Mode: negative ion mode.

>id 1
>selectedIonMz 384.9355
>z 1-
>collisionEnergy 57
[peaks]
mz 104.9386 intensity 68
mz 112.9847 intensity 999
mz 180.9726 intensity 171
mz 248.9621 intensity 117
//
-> Reads as salt cluster ion (C6O6F9Na2-). It comes off at 150 s.

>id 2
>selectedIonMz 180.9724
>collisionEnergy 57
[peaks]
mz 68.9946 intensity 59 [CF3-]
mz 84.9897 intensity 34
mz 112.9848 intensity 999 [C2F3O2- (loss of CHNaO2)]
//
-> Likely Trifluoroacetic acid, O=C(O)C(F)(F)F (C2HF3O2, [M-H+HCOONa]-). Likely class: Carboxylic acids and derivatives. This ion alone may not settle the call. It comes off at 150 s.

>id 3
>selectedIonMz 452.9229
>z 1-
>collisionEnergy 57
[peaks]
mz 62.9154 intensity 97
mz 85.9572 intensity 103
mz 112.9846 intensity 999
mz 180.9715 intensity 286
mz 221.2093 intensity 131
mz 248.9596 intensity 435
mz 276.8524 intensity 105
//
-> Likely inorganic or metal-containing ion. It comes off at 150 s.

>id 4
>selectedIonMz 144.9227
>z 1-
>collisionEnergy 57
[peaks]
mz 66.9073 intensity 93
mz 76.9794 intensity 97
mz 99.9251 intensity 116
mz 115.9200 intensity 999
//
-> Likely inorganic or metal-containing ion. It comes off at 151 s.

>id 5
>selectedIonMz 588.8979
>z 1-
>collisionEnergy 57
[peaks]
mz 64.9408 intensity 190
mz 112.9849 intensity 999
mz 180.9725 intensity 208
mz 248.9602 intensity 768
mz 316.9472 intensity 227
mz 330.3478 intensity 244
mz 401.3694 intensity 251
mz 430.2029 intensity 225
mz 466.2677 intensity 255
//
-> Likely inorganic or metal-containing ion. It comes off at 151 s.

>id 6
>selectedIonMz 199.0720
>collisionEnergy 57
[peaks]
mz 82.0289 intensity 197 [C4H4NO-]
mz 84.0443 intensity 51 [C4H6NO-]
mz 88.0392 intensity 163 [C3H6NO2-]
mz 99.0554 intensity 128 [C4H7N2O-]
mz 99.9248 intensity 60
mz 127.0507 intensity 101 [C5H7N2O2- (loss of C3H4O2)]
mz 155.0819 intensity 581 [C7H11N2O2- (loss of CO2)]
mz 199.0721 intensity 999 [precursor]
//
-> Likely 2-[[(2S)-5-oxopyrrolidine-2-carbonyl]amino]propanoic acid, CC(NC(=O)C1CCC(=O)N1)C(=O)O or a close isomer (C8H12N2O4, [M-H]-). Likely class: Carboxylic acids and derivatives. It comes off at 151 s.
Possible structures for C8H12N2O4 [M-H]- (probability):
- 2-[[(2S)-5-oxopyrrolidine-2-carbonyl]amino]propanoic acid, CC(NC(=O)C1CCC(=O)N1)C(=O)O (73%)
- CC(NC1=NC(C(=O)O)CC1)C(=O)O (3%)
- something else (24%)

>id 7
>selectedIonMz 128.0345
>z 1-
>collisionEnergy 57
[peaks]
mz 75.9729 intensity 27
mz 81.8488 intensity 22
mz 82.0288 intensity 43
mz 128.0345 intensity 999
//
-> Ion formula C5H6NO3-; adduct and structure open. It comes off at 152 s.

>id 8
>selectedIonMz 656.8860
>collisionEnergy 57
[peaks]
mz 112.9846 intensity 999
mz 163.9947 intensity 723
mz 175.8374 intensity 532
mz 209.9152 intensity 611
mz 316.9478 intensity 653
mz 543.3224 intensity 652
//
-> Likely inorganic or metal-containing ion. It comes off at 152 s.

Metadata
Mass spectrometer: Thermo Q Exactive HF hybrid Orbitrap
Preparation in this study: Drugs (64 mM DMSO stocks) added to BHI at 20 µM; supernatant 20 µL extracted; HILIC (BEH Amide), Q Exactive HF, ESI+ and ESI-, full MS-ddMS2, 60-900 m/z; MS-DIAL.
Run type: pooled QC
Sample metadata: material: Media; factor: Pool; sample source: bacterial growth media; chromatography: HILIC; ACQUITY UPLC BEH Amide (150 x 2.1mm,1.7um)
Study: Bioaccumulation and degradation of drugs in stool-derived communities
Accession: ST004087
